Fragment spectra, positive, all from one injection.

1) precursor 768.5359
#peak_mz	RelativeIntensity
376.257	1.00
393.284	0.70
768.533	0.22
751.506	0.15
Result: [2M+NH4]+ of C21H33N3O3; best candidate, uncertain: CC(C)(C)C(=O)Nc1cc(NC(=O)C(C)(C)C)cc(NC(=O)C(C)(C)C)c1. Another ion of the same compound would help confirm this. (p = 0.50). Elutes at 0.5 min.

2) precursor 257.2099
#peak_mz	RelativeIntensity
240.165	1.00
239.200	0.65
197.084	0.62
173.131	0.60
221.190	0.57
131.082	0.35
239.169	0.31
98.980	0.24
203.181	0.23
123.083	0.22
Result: Ion formula probably C15H29O3+. Elutes at 0.6 min.

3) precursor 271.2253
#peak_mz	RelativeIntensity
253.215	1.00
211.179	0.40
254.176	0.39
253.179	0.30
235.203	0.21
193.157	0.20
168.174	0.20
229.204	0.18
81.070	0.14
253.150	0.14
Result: Ion formula probably C16H31O3+. Elutes at 0.6 min.

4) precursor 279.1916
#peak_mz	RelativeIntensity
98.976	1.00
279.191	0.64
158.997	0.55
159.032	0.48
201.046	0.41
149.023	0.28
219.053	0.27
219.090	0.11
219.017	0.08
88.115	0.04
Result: Ion formula probably C15H28NaO3+. Another ion of the same compound would help confirm this. Some main peaks are unassigned, so the spectrum may be mixed. Elutes at 0.6 min.

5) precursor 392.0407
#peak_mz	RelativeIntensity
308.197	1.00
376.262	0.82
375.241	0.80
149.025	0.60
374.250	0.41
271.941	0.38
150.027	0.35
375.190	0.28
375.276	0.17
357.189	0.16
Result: No annotation. Elutes at 0.6 min.

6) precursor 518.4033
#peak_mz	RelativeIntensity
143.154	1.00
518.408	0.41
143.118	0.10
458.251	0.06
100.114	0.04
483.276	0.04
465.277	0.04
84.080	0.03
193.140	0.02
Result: Fragments with one fitting formula: 143.154 C8H19N2+, 143.118 C7H15N2O+. Elutes at 0.6 min.

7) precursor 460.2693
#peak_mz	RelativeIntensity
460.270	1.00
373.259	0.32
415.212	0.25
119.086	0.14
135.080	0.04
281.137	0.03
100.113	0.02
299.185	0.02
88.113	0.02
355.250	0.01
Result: Neutral losses: C2H7N to 415.212. Fragments with one fitting formula: 119.086 C9H11+, 100.113 C6H14N+, 88.113 C5H14N+. Ranked ion formulas (unconfirmed): C26H38NO6+ (score 0.37, explains 85%). Elutes at 0.6 min.

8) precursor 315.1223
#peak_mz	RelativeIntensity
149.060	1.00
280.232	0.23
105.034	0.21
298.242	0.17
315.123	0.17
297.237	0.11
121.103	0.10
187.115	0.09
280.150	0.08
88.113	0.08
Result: Likely formula C18H18O5 ([M+H]+, ion C18H19O5+). This scan alone may not settle the call. (p = 0.75). Elutes at 0.6 min.
Peaks: 105.034 C7H5O+; 149.060 C9H9O2+; 315.123 C18H19O5+ precursor
Structure candidates for C18H18O5 [M+H]+, most likely first: Diethylene glycol dibenzoate, O=C(OCCOCCOC(=O)c1ccccc1)c1ccccc1 (0.34); something else (0.66)

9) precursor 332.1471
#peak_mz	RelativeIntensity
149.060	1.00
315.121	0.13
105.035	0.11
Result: [M+NH4]+ of C18H18O5, probably Diethylene glycol dibenzoate, O=C(OCCOCCOC(=O)c1ccccc1)c1ccccc1. (p = 0.87). Elutes at 0.7 min.
Peaks: 149.060 C9H9O2+ (piece *CCOC(=O)c1ccccc1); 315.121 C18H19O5+ loss of NH3
Structure candidates for C18H18O5 [M+NH4]+, most likely first: Diethylene glycol dibenzoate, O=C(OCCOCCOC(=O)c1ccccc1)c1ccccc1 (0.87); something else (0.13)

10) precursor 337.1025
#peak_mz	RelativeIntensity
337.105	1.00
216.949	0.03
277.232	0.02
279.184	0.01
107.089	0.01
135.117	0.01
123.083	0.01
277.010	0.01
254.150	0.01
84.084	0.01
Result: Ion formula probably C18H18NaO5+. Another ion of the same compound would help confirm this. Elutes at 0.7 min.

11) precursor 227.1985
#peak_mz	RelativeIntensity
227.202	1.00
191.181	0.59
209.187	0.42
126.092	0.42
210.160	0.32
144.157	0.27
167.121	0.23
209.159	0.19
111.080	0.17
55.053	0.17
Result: Ion formula probably C14H27O2+. Elutes at 0.7 min.

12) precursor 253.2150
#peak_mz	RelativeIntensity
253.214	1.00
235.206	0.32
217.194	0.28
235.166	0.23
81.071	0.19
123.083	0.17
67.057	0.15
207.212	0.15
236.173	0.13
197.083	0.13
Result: Composition C16H29O2+; not identified further. Elutes at 0.7 min.

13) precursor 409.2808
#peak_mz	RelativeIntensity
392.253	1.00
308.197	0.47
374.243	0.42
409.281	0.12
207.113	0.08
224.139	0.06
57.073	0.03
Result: Ion formula probably C21H37N4O4+. (p = 0.89). Elutes at 0.7 min.
Peaks: 207.113 C11H15N2O2+; 224.139 C11H18N3O2+; 308.197 C16H26N3O3+; 374.243 C21H32N3O3+ loss of H2O + NH3; 392.253 C21H34N3O4+ loss of NH3; 409.281 C21H37N4O4+ precursor
Structure candidates for C21H33N3O4 [M+NH4]+, most likely first: CC(C)(C)C(=O)Nc1cc(NC(=O)C(C)(C)C)c(O)c(NC(=O)C(C)(C)C)c1 (in silico) (0.17); something else (0.83)

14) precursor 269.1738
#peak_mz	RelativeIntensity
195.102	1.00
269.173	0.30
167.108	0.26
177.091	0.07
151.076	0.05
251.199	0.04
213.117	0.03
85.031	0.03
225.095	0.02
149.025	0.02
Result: Ion formula probably C15H25O4+. (p = 0.53). Elutes at 0.7 min.
Peaks: 151.076 C9H11O2+; 167.108 C10H15O2+; 195.102 C11H15O3+ loss of C4H10O; 269.173 C15H25O4+ precursor

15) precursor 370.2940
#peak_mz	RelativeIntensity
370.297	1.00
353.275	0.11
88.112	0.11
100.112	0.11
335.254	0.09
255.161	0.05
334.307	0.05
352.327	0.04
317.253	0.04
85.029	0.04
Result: Ion formula probably C21H40NO4+. Elutes at 0.8 min.

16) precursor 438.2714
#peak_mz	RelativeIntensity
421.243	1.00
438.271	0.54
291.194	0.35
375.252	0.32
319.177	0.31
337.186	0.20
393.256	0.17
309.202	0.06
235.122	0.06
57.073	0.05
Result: Likely formula C21H32N4O5 ([M+NH4]+, ion C21H36N5O5+). (p = 0.82). Elutes at 0.8 min.
Peaks: 235.122 C16H15N2+; 319.177 C16H23N4O3+; 337.186 C16H25N4O4+; 421.243 C21H33N4O5+ loss of NH3; 438.271 C21H36N5O5+ precursor
Structure candidates for C21H32N4O5 [M+NH4]+, most likely first: CC(C)(C)C(=O)Nc1cc(NC(=O)C(C)(C)C)c([N+](=O)[O-])cc1NC(=O)C(C)(C)C (in silico) (0.20); something else (0.80)

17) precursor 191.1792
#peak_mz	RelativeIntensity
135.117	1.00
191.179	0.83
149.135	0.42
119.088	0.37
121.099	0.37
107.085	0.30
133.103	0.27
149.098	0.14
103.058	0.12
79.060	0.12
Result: Composition C14H23+; not identified further. This scan alone may not settle the call. Elutes at 0.8 min.

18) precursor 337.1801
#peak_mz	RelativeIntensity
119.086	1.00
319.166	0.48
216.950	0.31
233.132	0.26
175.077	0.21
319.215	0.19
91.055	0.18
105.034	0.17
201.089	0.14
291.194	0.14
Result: Ion formula probably C22H25O3+. This scan alone may not settle the call. Elutes at 0.8 min.

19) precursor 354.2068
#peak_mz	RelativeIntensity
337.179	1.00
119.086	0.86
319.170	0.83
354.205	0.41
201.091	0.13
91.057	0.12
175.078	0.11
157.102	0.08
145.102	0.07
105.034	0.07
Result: Likely formula C22H24O3 ([M+NH4]+, ion C22H28NO3+). (p = 0.85). Elutes at 0.8 min.
Peaks: 105.034 C7H5O+; 119.086 C9H11+; 145.102 C11H13+; 157.102 C12H13+; 201.091 C13H13O2+; 319.170 C22H23O2+ loss of H2O + NH3; 337.179 C22H25O3+ loss of NH3; 354.205 C22H28NO3+ precursor

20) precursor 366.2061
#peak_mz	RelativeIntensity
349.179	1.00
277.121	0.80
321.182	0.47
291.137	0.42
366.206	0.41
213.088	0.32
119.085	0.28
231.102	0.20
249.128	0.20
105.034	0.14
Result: Neutral losses: NH3 to 349.179. Fragments with one fitting formula: 119.085 C9H11+. Elutes at 0.8 min.

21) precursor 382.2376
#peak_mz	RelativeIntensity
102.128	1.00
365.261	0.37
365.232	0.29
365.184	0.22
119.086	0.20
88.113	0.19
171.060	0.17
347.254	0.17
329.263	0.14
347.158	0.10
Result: Fragments with one fitting formula: 119.086 C9H11+, 102.128 C6H16N+. Elutes at 0.8 min.

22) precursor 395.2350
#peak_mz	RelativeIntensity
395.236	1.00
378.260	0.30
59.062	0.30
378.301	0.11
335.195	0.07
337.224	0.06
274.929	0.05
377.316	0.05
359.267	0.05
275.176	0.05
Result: Unassigned. Elutes at 0.8 min.

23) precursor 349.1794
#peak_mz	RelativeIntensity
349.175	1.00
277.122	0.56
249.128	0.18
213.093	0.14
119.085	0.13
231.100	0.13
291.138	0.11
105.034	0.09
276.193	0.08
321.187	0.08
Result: Neutral losses: CO to 321.187. Fragments with one fitting formula: 119.085 C9H11+. Elutes at 0.9 min.

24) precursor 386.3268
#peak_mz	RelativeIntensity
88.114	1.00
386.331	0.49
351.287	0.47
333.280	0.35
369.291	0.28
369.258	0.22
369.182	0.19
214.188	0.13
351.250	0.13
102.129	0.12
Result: Unknown. Elutes at 0.9 min.

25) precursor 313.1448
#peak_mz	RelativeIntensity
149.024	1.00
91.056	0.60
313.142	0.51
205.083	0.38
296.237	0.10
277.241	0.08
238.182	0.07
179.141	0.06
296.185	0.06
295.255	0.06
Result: Ion formula probably C19H21O4+. This scan alone may not settle the call. Elutes at 0.9 min.

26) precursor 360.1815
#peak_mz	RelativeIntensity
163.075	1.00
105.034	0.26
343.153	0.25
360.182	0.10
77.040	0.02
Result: [M+NH4]+ of C20H22O5; a weak lead is Di(propylene glycol) dibenzoate, CC(COCC(C)OC(=O)c1ccccc1)OC(=O)c1ccccc1 or something close to it. (p = 0.58). Elutes at 0.9 min.
Peaks: 105.034 C7H5O+; 163.075 C10H11O2+; 343.153 C20H23O5+ loss of NH3; 360.182 C20H26NO5+ precursor
Structure candidates for C20H22O5 [M+NH4]+, most likely first: Di(propylene glycol) dibenzoate, CC(COCC(C)OC(=O)c1ccccc1)OC(=O)c1ccccc1 (0.40); 3-(3-benzoyloxypropoxy)propyl benzoate, O=C(OCCCOCCCOC(=O)c1ccccc1)c1ccccc1 (0.08); 2-(2-benzoyloxypropoxy)propyl benzoate, CC(COC(=O)c1ccccc1)OCC(C)OC(=O)c1ccccc1 (0.04); 2-(1-benzoyloxypropan-2-yloxy)propyl benzoate, CC(COC(=O)c1ccccc1)OC(C)COC(=O)c1ccccc1 (0.03); something else (0.45)

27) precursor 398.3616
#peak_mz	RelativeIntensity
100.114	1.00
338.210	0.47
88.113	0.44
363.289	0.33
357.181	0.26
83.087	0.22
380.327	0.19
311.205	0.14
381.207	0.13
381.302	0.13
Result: Ion formula probably C24H48NO3+. This scan alone may not settle the call. Elutes at 0.9 min.

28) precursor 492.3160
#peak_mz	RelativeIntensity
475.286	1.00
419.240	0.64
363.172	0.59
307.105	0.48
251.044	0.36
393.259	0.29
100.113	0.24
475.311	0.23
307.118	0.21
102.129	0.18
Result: Fragments with one fitting formula: 102.129 C6H16N+, 100.113 C6H14N+. Elutes at 0.9 min.

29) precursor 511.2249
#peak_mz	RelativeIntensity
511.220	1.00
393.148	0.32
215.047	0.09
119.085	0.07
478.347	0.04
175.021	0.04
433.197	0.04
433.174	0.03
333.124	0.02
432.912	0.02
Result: Ranked ion formulas (unconfirmed): C28H35N2O5S+ (score 0.12, explains 83%). Elutes at 0.9 min.

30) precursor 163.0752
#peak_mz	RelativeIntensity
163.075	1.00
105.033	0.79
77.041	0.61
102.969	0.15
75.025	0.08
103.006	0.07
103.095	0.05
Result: Ion formula probably C10H11O2+. Possibly formed in the source. (p = 0.58). Elutes at 1.0 min.
Peaks: 105.033 C7H5O+ loss of C3H6O; 163.075 C10H11O2+ precursor

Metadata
Sample origin: Mus musculus
This injection: health: diabetic; material: kidney; enos background: +/+; genotype: db/db
Title: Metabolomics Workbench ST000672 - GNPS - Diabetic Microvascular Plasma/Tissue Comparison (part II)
